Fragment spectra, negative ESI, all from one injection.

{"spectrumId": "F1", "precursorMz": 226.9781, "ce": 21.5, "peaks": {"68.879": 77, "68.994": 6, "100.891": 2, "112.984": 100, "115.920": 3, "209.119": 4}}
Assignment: Reads as inorganic or metal-containing ion. (p = 0.80). It comes off at 956 s.

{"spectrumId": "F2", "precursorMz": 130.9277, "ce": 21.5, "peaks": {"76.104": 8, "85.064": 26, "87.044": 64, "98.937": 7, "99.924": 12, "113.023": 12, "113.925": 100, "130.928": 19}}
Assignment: Reads as inorganic or metal-containing ion. (p = 0.80) The spectrum may be mixed. It comes off at 956 s.

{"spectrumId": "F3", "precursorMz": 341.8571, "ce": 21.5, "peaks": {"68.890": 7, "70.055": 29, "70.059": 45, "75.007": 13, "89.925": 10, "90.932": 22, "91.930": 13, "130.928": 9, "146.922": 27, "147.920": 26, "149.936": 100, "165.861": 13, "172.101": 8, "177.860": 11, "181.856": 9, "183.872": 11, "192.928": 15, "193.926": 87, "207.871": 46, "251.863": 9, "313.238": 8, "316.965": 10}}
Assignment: Reads as inorganic or metal-containing ion. (p = 0.80). It comes off at 958 s.

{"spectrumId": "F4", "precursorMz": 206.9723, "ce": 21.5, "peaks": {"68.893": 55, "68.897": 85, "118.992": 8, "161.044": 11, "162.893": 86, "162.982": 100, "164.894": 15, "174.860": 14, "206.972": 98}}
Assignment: Reads as inorganic or metal-containing ion. (p = 0.65) The spectrum may be mixed. It comes off at 956 s.

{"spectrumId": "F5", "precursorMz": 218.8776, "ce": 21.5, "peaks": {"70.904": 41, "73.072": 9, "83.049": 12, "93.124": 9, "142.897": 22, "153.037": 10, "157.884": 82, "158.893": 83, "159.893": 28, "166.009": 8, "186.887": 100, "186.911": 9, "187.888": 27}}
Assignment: Reads as inorganic or metal-containing ion. (p = 0.80). It comes off at 958 s.

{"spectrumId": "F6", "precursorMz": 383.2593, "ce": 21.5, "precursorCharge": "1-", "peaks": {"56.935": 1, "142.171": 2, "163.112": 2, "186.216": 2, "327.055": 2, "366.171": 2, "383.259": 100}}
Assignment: Ion formula probably C25H35O3-. A better scan would help confirm this. It comes off at 951 s.

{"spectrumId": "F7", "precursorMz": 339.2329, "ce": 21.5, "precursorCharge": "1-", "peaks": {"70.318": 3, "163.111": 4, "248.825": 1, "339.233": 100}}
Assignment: [M-H]- of C23H32O2, probably 2,2`-Methylenebis(6-tert-butyl-p-cresol), Cc1cc(Cc2cc(C)cc(C(C)(C)C)c2O)c(O)c(C(C)(C)C)c1. It comes off at 952 s.

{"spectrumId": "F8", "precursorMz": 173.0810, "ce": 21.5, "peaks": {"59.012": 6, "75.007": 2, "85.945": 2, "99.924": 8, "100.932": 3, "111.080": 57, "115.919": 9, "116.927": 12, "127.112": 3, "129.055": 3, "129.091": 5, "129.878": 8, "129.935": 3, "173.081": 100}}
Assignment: Reads as inorganic or metal-containing ion. A better scan would help confirm this. (p = 0.78). It comes off at 956 s.

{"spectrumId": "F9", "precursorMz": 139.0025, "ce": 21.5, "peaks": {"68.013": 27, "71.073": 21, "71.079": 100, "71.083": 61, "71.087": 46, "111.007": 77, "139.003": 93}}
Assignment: Reads as inorganic or metal-containing ion. A better scan would help confirm this. (p = 0.78). It comes off at 952 s.

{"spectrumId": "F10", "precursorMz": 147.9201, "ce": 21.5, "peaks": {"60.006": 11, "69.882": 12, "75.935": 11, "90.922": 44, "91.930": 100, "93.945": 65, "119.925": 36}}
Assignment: Reads as inorganic or metal-containing ion. (p = 0.80). It comes off at 954 s.

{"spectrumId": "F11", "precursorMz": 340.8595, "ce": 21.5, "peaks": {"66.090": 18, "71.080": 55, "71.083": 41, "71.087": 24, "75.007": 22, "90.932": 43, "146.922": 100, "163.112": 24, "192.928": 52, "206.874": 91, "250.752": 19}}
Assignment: Reads as inorganic or metal-containing ion. (p = 0.80) The spectrum may be mixed. It comes off at 953 s.

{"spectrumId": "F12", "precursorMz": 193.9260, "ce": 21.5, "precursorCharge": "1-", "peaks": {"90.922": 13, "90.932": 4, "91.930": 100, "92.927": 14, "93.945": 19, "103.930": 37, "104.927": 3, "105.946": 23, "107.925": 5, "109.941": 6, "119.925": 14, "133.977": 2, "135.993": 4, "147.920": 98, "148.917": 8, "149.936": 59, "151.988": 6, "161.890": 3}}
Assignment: Reads as inorganic or metal-containing ion. (p = 0.80). It comes off at 955 s.

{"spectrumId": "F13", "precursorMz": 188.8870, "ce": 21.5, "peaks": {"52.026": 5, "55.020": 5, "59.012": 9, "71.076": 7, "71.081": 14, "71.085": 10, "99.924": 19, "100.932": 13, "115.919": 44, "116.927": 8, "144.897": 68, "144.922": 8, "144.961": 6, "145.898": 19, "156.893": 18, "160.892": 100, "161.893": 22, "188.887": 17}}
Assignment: Reads as inorganic or metal-containing ion. (p = 0.80). It comes off at 958 s.

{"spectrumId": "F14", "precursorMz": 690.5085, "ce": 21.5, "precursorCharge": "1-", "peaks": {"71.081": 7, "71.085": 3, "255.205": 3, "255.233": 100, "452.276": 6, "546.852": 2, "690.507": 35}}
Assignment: Probably PE 32:0, C37H74NO8P, as [M-H]-. A better scan would help confirm this. (p = 0.74). It comes off at 956 s.
Peak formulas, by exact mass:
- 690.507 precursor
- 255.233 C16H31O2-

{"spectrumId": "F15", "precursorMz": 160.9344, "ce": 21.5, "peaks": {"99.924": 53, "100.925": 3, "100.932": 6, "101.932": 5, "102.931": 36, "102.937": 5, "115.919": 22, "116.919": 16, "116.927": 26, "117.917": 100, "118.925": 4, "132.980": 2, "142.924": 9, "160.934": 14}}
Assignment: Reads as inorganic or metal-containing ion. (p = 0.80) The spectrum may be mixed. It comes off at 958 s.

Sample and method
Species: Solanum lycopersicum
Instrument: Thermo Q Exactive Plus Orbitrap
Treatment: control (no waterlogging)
Strain: Moneymaker
Extract: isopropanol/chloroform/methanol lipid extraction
Material: roots
Method: C30 reversed phase, negative mode
Sample: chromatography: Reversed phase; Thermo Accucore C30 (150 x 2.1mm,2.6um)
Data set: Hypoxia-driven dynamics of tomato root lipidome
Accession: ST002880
